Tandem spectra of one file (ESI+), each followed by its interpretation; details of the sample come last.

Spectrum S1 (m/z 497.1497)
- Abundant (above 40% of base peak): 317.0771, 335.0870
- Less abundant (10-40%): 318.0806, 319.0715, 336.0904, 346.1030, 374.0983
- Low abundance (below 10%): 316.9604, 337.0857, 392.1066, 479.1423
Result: Formula candidates: C20H25N4O11+, score 0.15. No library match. tR 6.8 min.

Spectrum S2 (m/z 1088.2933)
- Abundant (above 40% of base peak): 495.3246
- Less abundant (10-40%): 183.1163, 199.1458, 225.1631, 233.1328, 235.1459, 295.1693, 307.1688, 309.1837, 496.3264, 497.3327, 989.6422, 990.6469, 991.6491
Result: Formula: undetermined. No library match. tR 12.2 min.

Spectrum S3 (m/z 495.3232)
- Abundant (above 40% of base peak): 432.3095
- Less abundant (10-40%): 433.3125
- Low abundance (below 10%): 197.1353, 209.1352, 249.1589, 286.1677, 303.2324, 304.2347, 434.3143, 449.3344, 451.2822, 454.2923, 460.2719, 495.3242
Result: Formula candidates: C27H47N2O4S+, score 0.21. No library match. tR 13.3 min.

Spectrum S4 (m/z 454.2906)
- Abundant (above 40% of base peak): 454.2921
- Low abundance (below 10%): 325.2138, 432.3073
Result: Tentative composition C26H41NNaO4+. This scan alone may not settle the call. tR 13.6 min.

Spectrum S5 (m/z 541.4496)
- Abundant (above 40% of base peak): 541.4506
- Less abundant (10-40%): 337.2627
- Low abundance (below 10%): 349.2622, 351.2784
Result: Tentative composition C38H57N2+. (p = 0.85). tR 15.6 min.
Peak formulas, by exact mass: 541.4506 precursor; 351.2784 C24H35N2+; 349.2622 C24H33N2+; 337.2627 C23H33N2+
Possible structures for C38H56N2 [M+H]+ (probability): Sandacrabin A, CC(C)=CCCC(C)=CCCC(C)=CCn1c(C=C(C)CCC=C(C)CCC=C(C)C)nc2cc(C)c(C)cc21: 40%; 2,3,5,6-tetrakis(octa-2,7-dienyl)benzene-1,4-diamine, C=CCCCC=CCc1c(N)c(CC=CCCCC=C)c(CC=CCCCC=C)c(N)c1CC=CCCCC=C: 8%; not listed: 52%

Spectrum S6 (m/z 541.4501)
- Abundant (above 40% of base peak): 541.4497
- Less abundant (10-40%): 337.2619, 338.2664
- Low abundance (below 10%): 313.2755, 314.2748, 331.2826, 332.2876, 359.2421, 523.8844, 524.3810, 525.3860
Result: Tentative composition C38H57N2+. This scan alone may not settle the call. tR 15.9 min.

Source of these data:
Organism or sample type: Sorangium cellulosum
Acquired on: maXis 4G
Study design: Method development for SPL-MS2, a data acquisition approach for LC-MS2 of myxobacterial extracts, compared with standard auto-MS2. Two Sorangium cellulosum strains were grown in several media, and extracts pooled from three biological replicates were measured in technical triplicate, together with medium blanks.
Method: SPL-MS2
Extract: culture extract
Medium: H medium
Strain: So ce38
Project: Sorangium cellulosum So ce38 and So ceGT47, various media, auto-MS2 and SPL-MS2
MassIVE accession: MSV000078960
